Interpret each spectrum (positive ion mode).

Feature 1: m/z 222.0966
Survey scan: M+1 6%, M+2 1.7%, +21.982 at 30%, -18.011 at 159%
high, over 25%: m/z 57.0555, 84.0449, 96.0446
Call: Tentative composition C8H16NO6+. Estimated probability 0.88. Observed at 7.7 min. Collision energy 53.
Chance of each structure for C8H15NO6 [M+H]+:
N-Acetyl-D-Mannosamine, CC(=O)NC(C=O)C(O)C(O)C(O)CO (6%)
CC(=O)OC(C(O)CO)C(O)C(N)C=O (in silico) (6%)
N-acetylglucosamine, CC(=O)NC1C(O)OC(CO)C(O)C1O (6%)
none of these (82%)
Assigned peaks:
96.0446 C5H6NO+
84.0449 C4H6NO+

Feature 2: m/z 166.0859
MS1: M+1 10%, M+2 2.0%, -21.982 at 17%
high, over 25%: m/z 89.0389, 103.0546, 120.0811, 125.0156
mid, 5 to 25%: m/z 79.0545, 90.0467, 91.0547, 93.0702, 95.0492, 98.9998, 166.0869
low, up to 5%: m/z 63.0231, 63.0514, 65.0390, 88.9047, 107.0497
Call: The ion is C9H12NO2+. Estimated probability 1.00. Observed at 7.8 min. Collision energy 53.
Assigned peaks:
166.0869 C9H12NO2+ precursor
120.0811 C8H10N+ loss of CH2O2
103.0546 C8H7+ loss of CH5NO2
95.0492 C6H7O+ loss of C3H5NO
93.0702 C7H9+ loss of C2H3NO2
91.0547 C7H7+ loss of C2H5NO2
89.0389 C7H5+ loss of C2H7NO2
79.0545 C6H7+ loss of C3H5NO2
65.0390 C5H5+
63.0231 C5H3+

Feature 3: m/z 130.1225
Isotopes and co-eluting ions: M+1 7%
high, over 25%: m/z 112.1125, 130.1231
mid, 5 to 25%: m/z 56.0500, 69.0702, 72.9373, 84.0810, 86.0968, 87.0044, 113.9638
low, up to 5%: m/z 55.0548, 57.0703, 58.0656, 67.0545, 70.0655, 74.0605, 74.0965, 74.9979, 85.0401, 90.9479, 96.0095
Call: [M+H]+ of C7H15NO, probably OCCN1CCCCC1. Class: Piperidines. Estimated probability 0.75. Observed at 7.8 min. Collision energy 53.
Chance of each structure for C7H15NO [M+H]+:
OCCN1CCCCC1 (75%)
none of these (25%)
Assigned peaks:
130.1231 C7H16NO+ precursor
112.1125 C7H14N+ loss of H2O
86.0968 C5H12N+ loss of C2H4O
84.0810 C5H10N+ tetrahydropyridinium (piperidine type)
74.0965 C4H12N+ loss of C3H4O
74.0605 C3H8NO+ loss of C4H8
70.0655 C4H8N+ loss of C3H8O
69.0702 C5H9+ loss of C2H7NO
67.0545 C5H7+ loss of C2H9NO
58.0656 C3H8N+ loss of C4H8O
57.0703 C4H9+ loss of C3H7NO
56.0500 C3H6N+ loss of C4H10O
55.0548 C4H7+ loss of C3H9NO

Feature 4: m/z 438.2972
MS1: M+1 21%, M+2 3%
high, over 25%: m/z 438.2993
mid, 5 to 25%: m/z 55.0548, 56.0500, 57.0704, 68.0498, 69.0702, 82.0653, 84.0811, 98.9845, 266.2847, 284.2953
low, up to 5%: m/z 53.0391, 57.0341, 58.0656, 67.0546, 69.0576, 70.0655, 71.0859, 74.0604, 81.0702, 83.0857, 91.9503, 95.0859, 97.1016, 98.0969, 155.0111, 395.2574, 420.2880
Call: A weak lead: LPE O-16:1, C21H44NO6P, [M+H]+. Estimated probability 0.80. Observed at 7.9 min. Collision energy 53.
Assigned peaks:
438.2993 C21H45NO6P+ precursor
420.2880 C21H43NO5P+ loss of H2O
395.2574 C19H40O6P+ loss of C2H5N
284.2953 C18H38NO+
266.2847 C18H36N+
155.0111 C3H8O5P+
98.9845 H4O4P+
98.0969 C6H12N+
97.1016 C7H13+
95.0859 C7H11+
84.0811 C5H10N+
83.0857 C6H11+
82.0653 C5H8N+
81.0702 C6H9+
74.0604 C3H8NO+
71.0859 C5H11+
70.0655 C4H8N+
69.0702 C5H9+
68.0498 C4H6N+
67.0546 C5H7+
58.0656 C3H8N+
57.0704 C4H9+
57.0341 C3H5O+
56.0500 C3H6N+
55.0548 C4H7+
53.0391 C4H5+

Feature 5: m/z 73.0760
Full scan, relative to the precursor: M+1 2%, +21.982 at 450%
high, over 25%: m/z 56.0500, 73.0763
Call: The ion is C3H9N2+. A better scan would help confirm this. Estimated probability 0.97. Observed at 7.8 min. Collision energy 53.
Chance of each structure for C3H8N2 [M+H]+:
1-methylaziridin-2-amine, CN1CC1N (11%)
Pyrazolidine, C1CNNC1 (7%)
imidazolidine, C1CNCN1 (5%)
none of these (77%)
Assigned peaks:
73.0763 C3H9N2+ precursor
56.0500 C3H6N+ loss of NH3

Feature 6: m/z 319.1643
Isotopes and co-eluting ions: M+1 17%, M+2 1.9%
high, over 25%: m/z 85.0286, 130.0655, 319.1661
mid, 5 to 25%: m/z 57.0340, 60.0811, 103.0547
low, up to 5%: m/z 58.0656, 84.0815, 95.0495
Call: [M+H]+ of C17H22N2O4; best candidate, uncertain: C[N+](C)(C)CC(CC(=O)[O-])OC(=O)Cc1c[nH]c2ccccc12. Estimated probability 0.59. Observed at 7.6 min. Collision energy 53.
Chance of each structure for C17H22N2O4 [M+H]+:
C[N+](C)(C)CC(CC(=O)[O-])OC(=O)Cc1c[nH]c2ccccc12 (59%)
C[N+](C)(C)CC(CC(=O)[O-])OC(=O)Cn1ccc2ccccc21 (in silico) (4%)
none of these (37%)
Assigned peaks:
319.1661 C17H23N2O4+ precursor
130.0655 C9H8N+
103.0547 C8H7+
95.0495 C6H7O+
85.0286 C4H5O2+
60.0811 C3H10N+
57.0340 C3H5O+

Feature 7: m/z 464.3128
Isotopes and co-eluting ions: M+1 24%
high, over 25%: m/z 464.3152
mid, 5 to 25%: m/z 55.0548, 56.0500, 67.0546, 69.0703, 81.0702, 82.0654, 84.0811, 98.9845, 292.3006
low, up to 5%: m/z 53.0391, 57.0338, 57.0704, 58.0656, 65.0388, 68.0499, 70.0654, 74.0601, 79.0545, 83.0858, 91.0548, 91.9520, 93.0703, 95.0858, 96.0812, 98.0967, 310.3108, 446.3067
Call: A weak lead: LPE O-18:2, C23H46NO6P, [M+H]+. Estimated probability 0.67. Observed at 7.8 min. Collision energy 53.
Assigned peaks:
464.3152 C23H47NO6P+ precursor
310.3108 C20H40NO+
292.3006 C20H38N+
98.9845 H4O4P+
98.0967 C6H12N+
96.0812 C6H10N+
95.0858 C7H11+
93.0703 C7H9+
91.0548 C7H7+
84.0811 C5H10N+
83.0858 C6H11+
82.0654 C5H8N+
81.0702 C6H9+
79.0545 C6H7+
74.0601 C3H8NO+
70.0654 C4H8N+
69.0703 C5H9+
68.0499 C4H6N+
67.0546 C5H7+
65.0388 C5H5+
58.0656 C3H8N+
57.0704 C4H9+
57.0338 C3H5O+
56.0500 C3H6N+
55.0548 C4H7+
53.0391 C4H5+

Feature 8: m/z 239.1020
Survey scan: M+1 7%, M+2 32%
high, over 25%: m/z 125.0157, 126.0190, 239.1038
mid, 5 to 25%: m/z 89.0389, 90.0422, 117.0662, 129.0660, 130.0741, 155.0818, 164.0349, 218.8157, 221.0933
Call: The ion is C13H17ClNO+. The selected precursor is its M+1 isotope peak. Observed at 7.7 min. Collision energy 53.

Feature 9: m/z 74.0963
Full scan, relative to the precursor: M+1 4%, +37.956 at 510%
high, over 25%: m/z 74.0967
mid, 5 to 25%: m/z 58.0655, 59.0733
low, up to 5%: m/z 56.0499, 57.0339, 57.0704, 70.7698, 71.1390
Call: The ion is C4H12N+. Class: Organonitrogen compounds. Estimated probability 1.00. Observed at 7.6 min. Collision energy 53.
Chance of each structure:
Tetramethylammonium, C[N+](C)(C)C as [M]+ (30%)
N,N-Dimethylethylamine, CCN(C)C as [M+H]+ (9%)
none of these (61%)
Assigned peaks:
74.0967 C4H12N+ precursor
58.0655 C3H8N+ loss of CH4
57.0704 C4H9+ loss of NH3

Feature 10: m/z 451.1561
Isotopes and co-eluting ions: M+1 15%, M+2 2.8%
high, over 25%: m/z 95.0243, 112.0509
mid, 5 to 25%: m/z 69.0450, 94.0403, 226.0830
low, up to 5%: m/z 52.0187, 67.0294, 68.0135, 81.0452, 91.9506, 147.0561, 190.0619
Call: Tentative composition C18H23N6O8+. Estimated probability 0.84. Observed at 7.8 min. Collision energy 53.
Chance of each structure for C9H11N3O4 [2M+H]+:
Ancitabine, N=c1ccn2c(n1)OC1C(O)C(CO)OC12 (30%)
3'-deoxy-3',4'-didehydro-cytidine, Nc1ccn(C2OC(CO)=CC2O)c(=O)n1 (18%)
Nc1ccn(C2C=C(O)C(CO)O2)c(=O)n1 (10%)
none of these (42%)
Assigned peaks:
226.0830 C9H12N3O4+
112.0509 C4H6N3O+
95.0243 C4H3N2O+
94.0403 C4H4N3+
69.0450 C3H5N2+
68.0135 C3H2NO+
67.0294 C3H3N2+

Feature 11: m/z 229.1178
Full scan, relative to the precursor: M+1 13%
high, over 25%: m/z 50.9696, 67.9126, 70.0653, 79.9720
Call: Tentative composition C10H17N2O4+. A better scan would help confirm this. Much of the strong signal is not assigned to this ion. Observed at 7.6 min. Collision energy 53.

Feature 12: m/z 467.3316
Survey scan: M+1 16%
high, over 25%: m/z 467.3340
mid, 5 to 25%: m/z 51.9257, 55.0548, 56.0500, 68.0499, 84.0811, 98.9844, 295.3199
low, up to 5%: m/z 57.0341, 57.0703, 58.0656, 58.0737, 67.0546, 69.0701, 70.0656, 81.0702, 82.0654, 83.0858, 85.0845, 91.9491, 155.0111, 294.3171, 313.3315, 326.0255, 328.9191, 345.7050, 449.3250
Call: Likely the lipid LPE O-18:1 (C23H48NO6P, [M+H]+). The selected precursor is its M+1 isotope peak. Estimated probability 0.74. Observed at 7.8 min. Collision energy 53.

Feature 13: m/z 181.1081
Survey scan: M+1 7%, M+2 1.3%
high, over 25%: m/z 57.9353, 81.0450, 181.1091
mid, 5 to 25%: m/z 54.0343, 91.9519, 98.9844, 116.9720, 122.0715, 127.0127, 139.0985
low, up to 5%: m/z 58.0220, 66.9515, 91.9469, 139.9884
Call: [M+H]+ of C8H12N4O; best candidate, uncertain: N-[(4-amino-2-methylpyrimidin-5-yl)methyl]acetamide, CC(=O)NCc1cnc(C)nc1N. Estimated probability 0.68. Observed at 7.8 min. Collision energy 53.
Chance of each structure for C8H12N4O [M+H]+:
N-[(4-amino-2-methylpyrimidin-5-yl)methyl]acetamide, CC(=O)NCc1cnc(C)nc1N (68%)
none of these (32%)
Assigned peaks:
181.1091 C8H13N4O+ precursor
139.0985 C6H11N4+ loss of C2H2O
122.0715 C6H8N3+ loss of C2H5NO
81.0450 C4H5N2+
54.0343 C3H4N+

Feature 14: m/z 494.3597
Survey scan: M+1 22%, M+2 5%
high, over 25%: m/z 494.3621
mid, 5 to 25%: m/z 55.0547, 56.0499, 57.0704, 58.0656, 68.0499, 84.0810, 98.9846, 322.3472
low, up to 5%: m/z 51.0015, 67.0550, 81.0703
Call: Candidate ion formulas, none certain: C25H53NO6P+ (score 0.87, explains 94%); C30H49NNaO3+ (score 0.10, explains 94%). If right, neutral C25H52NO6P, [M+H]+. Assuming C25H53NO6P+: assigned ions: 322.3472 C22H44N+, 98.9846 H4O4P+, 84.0810 C5H10N+, 81.0703 C6H9+, 68.0499 C4H6N+, 67.0550 C5H7+, 58.0656 C3H8N+, 57.0704 C4H9+, 56.0499 C3H6N+, 55.0547 C4H7+. Observed at 7.8 min. Collision energy 53.

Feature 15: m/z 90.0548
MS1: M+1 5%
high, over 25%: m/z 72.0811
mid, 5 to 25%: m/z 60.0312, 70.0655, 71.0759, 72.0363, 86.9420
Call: The ion is C3H8NO2+. Much of the strong signal is not assigned to this ion. Observed at 7.8 min. Collision energy 53.

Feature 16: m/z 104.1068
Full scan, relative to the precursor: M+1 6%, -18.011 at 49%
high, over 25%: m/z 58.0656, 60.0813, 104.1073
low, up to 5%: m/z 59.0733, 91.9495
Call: [M]+ of C5H14NO; a weak lead is Choline, C[N+](C)(C)CCO or something close to it. Class: Organonitrogen compounds. Estimated probability 0.62. Observed at 7.9 min. Collision energy 53.
Chance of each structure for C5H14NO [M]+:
Choline, C[N+](C)(C)CCO (47%)
none of these (53%)
Assigned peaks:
104.1073 C5H14NO+ precursor
60.0813 C3H10N+ loss of C2H4O
58.0656 C3H8N+ loss of C2H6O

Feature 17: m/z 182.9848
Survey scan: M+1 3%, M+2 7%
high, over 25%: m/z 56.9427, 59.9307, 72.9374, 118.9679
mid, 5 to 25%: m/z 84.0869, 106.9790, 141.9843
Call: Likely inorganic or metal-containing ion. Estimated probability 0.80. Observed at 7.7 min. Collision energy 53.

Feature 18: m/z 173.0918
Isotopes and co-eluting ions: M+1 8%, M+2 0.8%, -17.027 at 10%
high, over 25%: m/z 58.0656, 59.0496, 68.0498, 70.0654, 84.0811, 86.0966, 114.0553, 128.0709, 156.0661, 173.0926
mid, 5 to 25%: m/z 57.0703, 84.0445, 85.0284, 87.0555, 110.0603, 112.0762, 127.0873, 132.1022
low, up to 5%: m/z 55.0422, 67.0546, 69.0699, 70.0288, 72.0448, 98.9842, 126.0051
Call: [M+H]+ of C7H12N2O3; best candidate, uncertain: prop-2-enyl (2S)-2,4-diamino-4-oxobutanoate, C=CCOC(=O)C(N)CC(N)=O. Estimated probability 0.54. Observed at 7.7 min. Collision energy 53.
Chance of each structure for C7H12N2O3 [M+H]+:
prop-2-enyl (2S)-2,4-diamino-4-oxobutanoate, C=CCOC(=O)C(N)CC(N)=O (54%)
4-amino-4-oxo-2-(prop-2-enylamino)butanoic acid, C=CCNC(CC(N)=O)C(=O)O (4%)
none of these (42%)
Assigned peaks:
173.0926 C7H13N2O3+ precursor
156.0661 C7H10NO3+ loss of NH3
128.0709 C6H10NO2+ loss of CH3NO
127.0873 C6H11N2O+ loss of CH2O2
114.0553 C5H8NO2+ loss of C2H5NO
112.0762 C6H10NO+ loss of CH3NO2
110.0603 C6H8NO+ loss of CH5NO2
87.0555 C3H7N2O+ loss of C4H6O2
86.0966 C5H12N+ loss of C2HNO3
85.0284 C4H5O2+ loss of C3H8N2O
84.0811 C5H10N+ loss of C2H3NO3
84.0445 C4H6NO+ loss of C3H7NO2
70.0654 C4H8N+
68.0498 C4H6N+
67.0546 C5H7+
59.0496 C3H7O+
58.0656 C3H8N+
57.0703 C4H9+

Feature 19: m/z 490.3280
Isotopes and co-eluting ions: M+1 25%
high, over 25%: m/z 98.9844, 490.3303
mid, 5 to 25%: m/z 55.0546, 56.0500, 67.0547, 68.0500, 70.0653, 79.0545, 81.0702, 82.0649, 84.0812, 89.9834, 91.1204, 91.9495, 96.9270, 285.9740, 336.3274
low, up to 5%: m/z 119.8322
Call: Candidate ion formulas, none certain: C25H49NO6P+ (score 0.87, explains 71%). If right, neutral C25H48NO6P, [M+H]+. Assuming C25H49NO6P+: fragments: 336.3274 C22H42NO+, 98.9844 H4O4P+, 84.0812 C5H10N+, 82.0649 C5H8N+, 81.0702 C6H9+, 79.0545 C6H7+, 70.0653 C4H8N+, 68.0500 C4H6N+, 67.0547 C5H7+, 56.0500 C3H6N+, 55.0546 C4H7+. Observed at 7.9 min. Collision energy 53.

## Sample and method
Source: Rattus norvegicus
Acquired on: Thermo Q Exactive Orbitrap
This injection: material: serum; treatment: vehicle (saline); health: chronic social isolation (depression model); time: 3 weeks treatment; group: Chronic social isolation; chromatography: HILIC; SeQuant ZIC-HILIC (150 x 2.1mm,5um)
Data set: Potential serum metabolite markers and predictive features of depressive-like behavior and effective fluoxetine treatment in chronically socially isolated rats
